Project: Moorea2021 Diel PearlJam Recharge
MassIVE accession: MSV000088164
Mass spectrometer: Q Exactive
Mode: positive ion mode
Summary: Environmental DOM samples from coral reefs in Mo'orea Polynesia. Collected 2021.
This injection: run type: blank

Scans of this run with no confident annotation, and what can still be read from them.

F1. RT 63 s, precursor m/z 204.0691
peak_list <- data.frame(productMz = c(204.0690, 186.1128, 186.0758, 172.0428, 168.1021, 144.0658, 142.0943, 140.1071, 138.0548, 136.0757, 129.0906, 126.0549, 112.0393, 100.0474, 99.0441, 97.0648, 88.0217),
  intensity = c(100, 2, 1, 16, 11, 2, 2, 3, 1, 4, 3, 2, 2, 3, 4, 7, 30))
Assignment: Tentative composition C8H14NO3S+. Another ion of the same compound would help confirm this. (p = 0.77).
Fragment ions: 88.0217: C3H6NS+; 97.0648: C6H9O+; 99.0441: C5H7O2+; 112.0393: C5H6NO2+; 126.0549: C6H8NO2+; 129.0906: C7H13O2+; 136.0757: C8H10NO+; 138.0548: C7H8NO2+; 140.1071: C8H14NO+; 144.0658: C6H10NO3+; 172.0428: C7H10NO2S+; 204.0690: precursor

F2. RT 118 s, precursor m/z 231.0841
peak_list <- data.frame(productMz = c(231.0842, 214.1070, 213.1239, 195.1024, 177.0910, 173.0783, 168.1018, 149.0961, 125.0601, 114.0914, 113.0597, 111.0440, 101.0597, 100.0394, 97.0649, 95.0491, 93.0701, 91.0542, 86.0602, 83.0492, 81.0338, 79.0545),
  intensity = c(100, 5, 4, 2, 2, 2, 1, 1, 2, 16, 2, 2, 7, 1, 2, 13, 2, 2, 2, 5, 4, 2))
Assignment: Likely formula C8H16O6 ([M+Na]+, ion C8H16NaO6+). (p = 0.72).
Fragment ions: 79.0545: C6H7+; 81.0338: C5H5O+; 83.0492: C5H7O+; 91.0542: C7H7+; 93.0701: C7H9+; 95.0491: C6H7O+; 97.0649: C6H9O+; 101.0597: C5H9O2+; 111.0440: C6H7O2+; 113.0597: C6H9O2+; 125.0601: C7H9O2+; 173.0783: C6H14NaO4+; 231.0842: precursor

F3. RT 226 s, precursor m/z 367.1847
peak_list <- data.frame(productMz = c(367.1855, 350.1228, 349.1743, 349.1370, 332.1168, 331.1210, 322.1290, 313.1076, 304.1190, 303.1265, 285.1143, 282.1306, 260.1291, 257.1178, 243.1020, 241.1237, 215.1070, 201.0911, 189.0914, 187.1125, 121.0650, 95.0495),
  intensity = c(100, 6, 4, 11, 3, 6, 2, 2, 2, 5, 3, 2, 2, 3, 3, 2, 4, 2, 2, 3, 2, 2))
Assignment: Likely formula C16H28N2O6 ([M+Na]+, ion C16H28N2NaO6+). Class: Carboxylic acids and derivatives. Another ion of the same compound would help confirm this. (p = 0.82).
Fragment ions: 95.0495: C6H7O+; 121.0650: C8H9O+; 187.1125: C13H15O+; 189.0914: C12H13O2+; 201.0911: C13H13O2+; 215.1070: C14H15O2+; 243.1020: C15H15O3+; 260.1291: C15H18NO3+; 282.1306: C12H21NNaO5+; 349.1743: C16H26N2NaO5+; 367.1855: precursor

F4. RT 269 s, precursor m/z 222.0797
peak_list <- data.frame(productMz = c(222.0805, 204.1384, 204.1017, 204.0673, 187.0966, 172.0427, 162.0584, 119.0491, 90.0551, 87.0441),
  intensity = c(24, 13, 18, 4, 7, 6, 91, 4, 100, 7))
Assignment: Likely formula C8H15NO4S ([M+H]+, ion C8H16NO4S+). Class: Carboxylic acids and derivatives. (p = 0.80).
Fragment ions: 87.0441: C4H7O2+; 90.0551: C3H8NO2+; 119.0491: C8H7O+; 162.0584: C6H12NO2S+; 172.0427: C7H10NO2S+; 222.0805: precursor

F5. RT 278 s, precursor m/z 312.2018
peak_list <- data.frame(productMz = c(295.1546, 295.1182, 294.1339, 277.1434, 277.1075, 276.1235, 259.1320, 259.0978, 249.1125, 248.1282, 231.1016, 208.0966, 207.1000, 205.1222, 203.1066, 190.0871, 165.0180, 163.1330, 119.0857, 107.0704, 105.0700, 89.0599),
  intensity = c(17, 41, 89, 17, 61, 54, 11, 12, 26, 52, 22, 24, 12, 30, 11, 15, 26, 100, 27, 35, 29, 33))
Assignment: The ion is C13H30NO7+. A better scan would help confirm this. Much of the strong signal is not assigned to this ion.

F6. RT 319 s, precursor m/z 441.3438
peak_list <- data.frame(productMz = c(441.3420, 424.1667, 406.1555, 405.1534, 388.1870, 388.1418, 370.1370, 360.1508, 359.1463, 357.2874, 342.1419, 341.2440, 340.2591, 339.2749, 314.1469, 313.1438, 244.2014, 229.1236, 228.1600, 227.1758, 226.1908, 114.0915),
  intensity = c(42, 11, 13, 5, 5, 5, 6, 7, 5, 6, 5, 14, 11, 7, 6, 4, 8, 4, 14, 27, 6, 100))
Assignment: Likely formula C23H44N4O4 ([M+H]+, ion C23H45N4O4+). (p = 0.84).
Fragment ions: 114.0915: C6H12NO+; 226.1908: C12H24N3O+; 227.1758: C12H23N2O2+; 228.1600: C12H22NO3+; 244.2014: C12H26N3O2+; 339.2749: C18H35N4O2+; 340.2591: C18H34N3O3+; 341.2440: C18H33N2O4+; 441.3420: precursor

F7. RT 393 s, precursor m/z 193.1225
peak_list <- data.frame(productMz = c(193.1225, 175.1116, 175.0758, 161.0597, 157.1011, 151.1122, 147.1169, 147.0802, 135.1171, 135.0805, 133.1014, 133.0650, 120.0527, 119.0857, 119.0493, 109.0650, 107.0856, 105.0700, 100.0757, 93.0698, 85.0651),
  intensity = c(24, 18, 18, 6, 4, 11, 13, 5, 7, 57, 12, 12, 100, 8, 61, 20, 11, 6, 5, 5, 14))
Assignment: The ion is C12H17O2+. (p = 1.00).
Fragment ions: 85.0651: C5H9O+; 93.0698: C7H9+; 105.0700: C8H9+; 107.0856: C8H11+; 109.0650: C7H9O+; 119.0493: C8H7O+; 119.0857: C9H11+; 133.0650: C9H9O+; 133.1014: C10H13+; 135.0805: C9H11O+; 135.1171: C10H15+; 147.0802: C10H11O+; 147.1169: C11H15+; 151.1122: C10H15O+; 157.1011: C12H13+; 175.1116: C12H15O+; 193.1225: precursor

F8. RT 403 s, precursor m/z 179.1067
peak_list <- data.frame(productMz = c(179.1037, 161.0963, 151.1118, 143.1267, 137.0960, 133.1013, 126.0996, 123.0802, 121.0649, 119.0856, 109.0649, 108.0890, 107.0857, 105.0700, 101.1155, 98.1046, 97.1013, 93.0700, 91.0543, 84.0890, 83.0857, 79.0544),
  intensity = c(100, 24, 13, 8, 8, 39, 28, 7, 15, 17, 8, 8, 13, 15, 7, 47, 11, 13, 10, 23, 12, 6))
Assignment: Mass differences fit H2O to 161.0963, CO to 151.1118, CH2O2 to 133.1013, C2H4O2 to 119.0856. Small ions: 151.1118 C10H15O+, 137.0960 C9H13O+, 133.1013 C10H13+, 123.0802 C8H11O+, 121.0649 C8H9O+, 119.0856 C9H11+, 109.0649 C7H9O+, 107.0857 C8H11+, 105.0700 C8H9+, 97.1013 C7H13+, 93.0700 C7H9+, 91.0543 C7H7+, 83.0857 C6H11+, 79.0544 C6H7+. Possible markers: 91.0543 (benzyl or tropylium). Formula: undetermined. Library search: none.

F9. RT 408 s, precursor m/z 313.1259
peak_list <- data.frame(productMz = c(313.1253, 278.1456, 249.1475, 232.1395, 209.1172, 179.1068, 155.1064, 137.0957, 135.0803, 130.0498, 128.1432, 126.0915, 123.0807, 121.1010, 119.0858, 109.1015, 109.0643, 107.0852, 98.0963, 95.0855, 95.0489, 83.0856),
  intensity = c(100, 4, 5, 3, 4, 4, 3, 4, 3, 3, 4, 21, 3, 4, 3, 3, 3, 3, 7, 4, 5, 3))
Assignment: Likely formula C13H22O7 ([M+Na]+, ion C13H22NaO7+). Another ion of the same compound would help confirm this. (p = 0.93).
Fragment ions: 83.0856: C6H11+; 95.0489: C6H7O+; 95.0855: C7H11+; 107.0852: C8H11+; 109.0643: C7H9O+; 109.1015: C8H13+; 119.0858: C9H11+; 121.1010: C9H13+; 123.0807: C8H11O+; 135.0803: C9H11O+; 137.0957: C9H13O+; 155.1064: C9H15O2+; 179.1068: C11H15O2+; 209.1172: C12H17O3+; 313.1253: precursor

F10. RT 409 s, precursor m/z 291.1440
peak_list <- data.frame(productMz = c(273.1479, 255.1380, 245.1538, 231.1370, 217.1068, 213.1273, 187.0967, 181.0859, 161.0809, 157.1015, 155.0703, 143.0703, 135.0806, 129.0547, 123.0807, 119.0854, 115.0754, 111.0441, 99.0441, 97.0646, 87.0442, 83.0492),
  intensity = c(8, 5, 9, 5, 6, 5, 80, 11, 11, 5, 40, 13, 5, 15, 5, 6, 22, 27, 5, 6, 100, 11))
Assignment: Likely formula C13H22O7 ([M+H]+, ion C13H23O7+). (p = 0.86).
Fragment ions: 83.0492: C5H7O+; 87.0442: C4H7O2+; 97.0646: C6H9O+; 99.0441: C5H7O2+; 111.0441: C6H7O2+; 115.0754: C6H11O2+; 119.0854: C9H11+; 123.0807: C8H11O+; 129.0547: C6H9O3+; 135.0806: C9H11O+; 143.0703: C7H11O3+; 155.0703: C8H11O3+; 157.1015: C12H13+; 161.0809: C7H13O4+; 181.0859: C10H13O3+; 187.0967: C9H15O4+; 217.1068: C10H17O5+

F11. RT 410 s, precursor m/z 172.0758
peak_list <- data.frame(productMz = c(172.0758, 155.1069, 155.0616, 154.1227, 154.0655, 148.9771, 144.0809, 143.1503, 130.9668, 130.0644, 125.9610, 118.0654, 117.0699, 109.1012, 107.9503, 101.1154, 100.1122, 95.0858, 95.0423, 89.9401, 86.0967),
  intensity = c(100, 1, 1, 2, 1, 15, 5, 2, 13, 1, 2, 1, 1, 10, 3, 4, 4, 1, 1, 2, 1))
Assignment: Tentative composition C11H10NO+. This spectrum alone may not be enough to confirm it.

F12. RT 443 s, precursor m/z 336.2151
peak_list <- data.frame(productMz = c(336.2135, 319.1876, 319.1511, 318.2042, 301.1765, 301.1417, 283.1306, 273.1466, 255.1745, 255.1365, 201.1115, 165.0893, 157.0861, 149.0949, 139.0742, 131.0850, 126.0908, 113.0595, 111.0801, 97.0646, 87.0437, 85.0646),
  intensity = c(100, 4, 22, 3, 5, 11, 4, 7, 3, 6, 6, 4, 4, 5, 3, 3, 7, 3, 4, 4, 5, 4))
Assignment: Mass differences fit NH3 to 319.1876, H2O to 318.2042. Small ions: 157.0861 C8H13O3+, 113.0595 C6H9O2+, 111.0801 C7H11O+, 97.0646 C6H9O+, 87.0437 C4H7O2+, 85.0646 C5H9O+. Formula: undetermined. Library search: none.

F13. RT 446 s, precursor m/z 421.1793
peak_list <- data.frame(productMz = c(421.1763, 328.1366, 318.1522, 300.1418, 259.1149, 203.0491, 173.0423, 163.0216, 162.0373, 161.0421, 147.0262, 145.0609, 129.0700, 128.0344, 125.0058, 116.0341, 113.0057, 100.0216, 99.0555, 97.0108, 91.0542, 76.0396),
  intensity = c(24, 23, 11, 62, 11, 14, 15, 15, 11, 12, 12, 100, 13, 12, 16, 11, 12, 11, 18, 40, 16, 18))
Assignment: Tentative composition C21H29N2O5S+. (p = 0.82).
Fragment ions: 76.0396: C2H6NO2+; 91.0542: C7H7+; 97.0108: C5H5S+; 99.0555: C4H7N2O+; 100.0216: C4H6NS+; 113.0057: C5H5OS+; 116.0341: C4H6NO3+; 125.0058: C6H5OS+; 128.0344: C5H6NO3+; 129.0700: C10H9+; 145.0609: C5H9N2O3+; 147.0262: C9H7S+; 161.0421: C10H9S+; 162.0373: C9H8NS+; 163.0216: C9H7OS+; 173.0423: C11H9S+; 259.1149: C16H19OS+; 300.1418: C18H22NOS+; 318.1522: C18H24NO2S+; 328.1366: C19H22NO2S+; 421.1763: precursor

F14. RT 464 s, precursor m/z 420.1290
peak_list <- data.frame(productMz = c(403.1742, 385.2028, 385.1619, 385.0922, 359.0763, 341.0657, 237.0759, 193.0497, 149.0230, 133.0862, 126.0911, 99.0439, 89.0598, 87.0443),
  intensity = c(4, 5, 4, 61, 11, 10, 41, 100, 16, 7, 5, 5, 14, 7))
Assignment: Tentatively O=C(O)c1ccc(C(=O)OCCOC(=O)c2ccc(C(=O)OCCO)cc2)cc1 (C20H18O9, [M+NH4]+). Class: Benzene and substituted derivatives. (p = 0.58).
Fragment ions: 87.0443: C4H7O2+; 89.0598: C4H9O2+; 99.0439: C5H7O2+; 133.0862: C6H13O3+; 149.0230: C8H5O3+; 193.0497: C10H9O4+; 237.0759: C12H13O5+; 341.0657: C18H13O7+; 359.0763: C18H15O8+; 385.0922: C20H17O8+
Chance of each structure for C20H18O9 [M+NH4]+: O=C(O)c1ccc(C(=O)OCCOC(=O)c2ccc(C(=O)OCCO)cc2)cc1 (0.58); O=C(O)c1cccc(C(=O)OCCOC(=O)c2ccc(C(=O)OCCO)cc2)c1 (0.05); something else (0.37)

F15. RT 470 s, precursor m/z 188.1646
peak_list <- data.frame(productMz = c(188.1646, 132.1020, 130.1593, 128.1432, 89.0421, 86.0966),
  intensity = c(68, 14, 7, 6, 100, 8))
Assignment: The ion is C10H22NO2+.

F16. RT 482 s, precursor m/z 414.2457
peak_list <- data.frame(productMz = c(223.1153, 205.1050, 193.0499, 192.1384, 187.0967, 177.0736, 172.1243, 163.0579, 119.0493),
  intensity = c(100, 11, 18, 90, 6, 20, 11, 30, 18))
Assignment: Candidate ion formulas, none certain: C25H36NO2S+ (score 0.19, explains 75%). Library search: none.

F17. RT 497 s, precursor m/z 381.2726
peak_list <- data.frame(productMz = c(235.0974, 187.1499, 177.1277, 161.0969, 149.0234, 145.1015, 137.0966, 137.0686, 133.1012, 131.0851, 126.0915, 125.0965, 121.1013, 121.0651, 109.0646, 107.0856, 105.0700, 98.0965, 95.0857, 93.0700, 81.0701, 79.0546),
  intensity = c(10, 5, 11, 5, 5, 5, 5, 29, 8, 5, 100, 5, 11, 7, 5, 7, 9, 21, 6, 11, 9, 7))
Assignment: Tentatively 3-hydroxytetradecanoyl ornithine, CCCCCCCCCCCC(O)CC(=O)NC(CCCN)C(=O)O or a related isomer (C19H38N2O4, [M+Na]+). Class: Carboxylic acids and derivatives. Another ion of the same compound would help confirm this. (p = 0.67).
Fragment ions: 79.0546: C6H7+; 81.0701: C6H9+; 93.0700: C7H9+; 95.0857: C7H11+; 98.0965: C6H12N+; 105.0700: C8H9+; 107.0856: C8H11+; 109.0646: C7H9O+; 121.0651: C8H9O+; 121.1013: C9H13+; 125.0965: C8H13O+; 126.0915: C7H12NO+; 131.0851: C10H11+; 133.1012: C10H13+; 137.0686: C5H10N2NaO+; 137.0966: C9H13O+; 145.1015: C11H13+; 161.0969: C11H13O+; 177.1277: C12H17O+

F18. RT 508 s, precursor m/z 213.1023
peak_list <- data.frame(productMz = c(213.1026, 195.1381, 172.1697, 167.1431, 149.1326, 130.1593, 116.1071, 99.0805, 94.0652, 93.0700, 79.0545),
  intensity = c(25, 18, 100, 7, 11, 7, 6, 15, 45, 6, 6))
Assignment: Best structure, with high confidence: 1,3-Diphenylurea, O=C(Nc1ccccc1)Nc1ccccc1 (C13H12N2O, [M+H]+). Much of the strong signal is not assigned to this ion.

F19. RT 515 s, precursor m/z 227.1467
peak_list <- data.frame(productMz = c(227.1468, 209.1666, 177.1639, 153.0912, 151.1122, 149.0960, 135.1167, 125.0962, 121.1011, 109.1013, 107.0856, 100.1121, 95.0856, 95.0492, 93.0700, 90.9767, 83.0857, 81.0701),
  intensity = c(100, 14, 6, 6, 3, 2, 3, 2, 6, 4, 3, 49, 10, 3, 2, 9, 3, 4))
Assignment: Tentative composition C13H23OS+. This spectrum alone may not be enough to confirm it.

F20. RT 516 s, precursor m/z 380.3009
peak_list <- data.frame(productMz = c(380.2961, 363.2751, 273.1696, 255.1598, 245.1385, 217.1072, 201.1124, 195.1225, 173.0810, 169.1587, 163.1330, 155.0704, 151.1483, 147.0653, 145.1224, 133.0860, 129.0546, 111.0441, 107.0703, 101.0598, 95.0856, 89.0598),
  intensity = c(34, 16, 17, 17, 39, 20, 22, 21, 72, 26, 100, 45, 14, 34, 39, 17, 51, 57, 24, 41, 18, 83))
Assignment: Tentative composition C19H42NO6+. (p = 0.57).
Fragment ions: 89.0598: C4H9O2+; 95.0856: C7H11+; 101.0598: C5H9O2+; 107.0703: C4H11O3+; 111.0441: C6H7O2+; 129.0546: C6H9O3+; 133.0860: C6H13O3+; 145.1224: C8H17O2+; 147.0653: C6H11O4+; 151.1483: C11H19+; 155.0704: C8H11O3+; 163.1330: C8H19O3+; 169.1587: C11H21O+; 173.0810: C8H13O4+; 195.1225: C8H19O5+; 201.1124: C10H17O4+; 363.2751: C19H39O6+

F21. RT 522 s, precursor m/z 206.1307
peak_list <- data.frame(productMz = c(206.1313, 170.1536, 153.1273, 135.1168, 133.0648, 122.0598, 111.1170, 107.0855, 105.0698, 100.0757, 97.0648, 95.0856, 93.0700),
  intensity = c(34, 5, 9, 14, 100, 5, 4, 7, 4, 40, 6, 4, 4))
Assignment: Small ions: 153.1273 C10H17O+, 135.1168 C10H15+, 107.0855 C8H11+, 100.0757 C5H10NO+, 97.0648 C6H9O+. Formula: undetermined. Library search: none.

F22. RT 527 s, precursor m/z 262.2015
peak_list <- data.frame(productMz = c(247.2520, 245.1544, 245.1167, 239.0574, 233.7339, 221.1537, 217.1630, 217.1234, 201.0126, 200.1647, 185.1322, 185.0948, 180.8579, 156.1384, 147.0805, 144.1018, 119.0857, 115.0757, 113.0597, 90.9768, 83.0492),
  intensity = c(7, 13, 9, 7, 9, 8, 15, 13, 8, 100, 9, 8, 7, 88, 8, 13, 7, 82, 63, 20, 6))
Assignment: Candidate ion formulas, none certain: C13H28NO4+ (score 0.59, explains 49%). If C13H28NO4+: fragment formulas: 200.1647 C11H22NO2+, 156.1384 C9H18NO+, 119.0857 C9H11+, 115.0757 C6H11O2+, 113.0597 C6H9O2+, 83.0492 C5H7O+. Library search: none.
